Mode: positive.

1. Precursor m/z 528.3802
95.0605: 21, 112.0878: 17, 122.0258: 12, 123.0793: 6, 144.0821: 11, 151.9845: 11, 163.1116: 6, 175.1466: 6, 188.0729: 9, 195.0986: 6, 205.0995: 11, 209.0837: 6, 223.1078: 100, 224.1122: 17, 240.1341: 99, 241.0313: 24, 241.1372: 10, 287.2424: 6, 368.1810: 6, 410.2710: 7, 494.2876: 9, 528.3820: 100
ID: Tentative composition C31H50N3O4+. Estimated probability 0.52. Eluted at 7.0 min.
Peak assignments: m/z 95.0605 C5H7N2+; m/z 112.0878 C5H10N3+; m/z 163.1116 C11H15O+; m/z 223.1078 C11H15N2O3+; m/z 240.1341 C11H18N3O3+; m/z 410.2710 C26H36NO3+ (C5H14N2O lost); m/z 528.3820 precursor

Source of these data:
Instrument: maXis
Material: synthetic N-acyl amide mixture from C20:3 fatty acid
Run type: standard
Method: LC-MS/MS positive mode, maXis Q-ToF
Dataset: Synthetic mixtures of acyl amides
MassIVE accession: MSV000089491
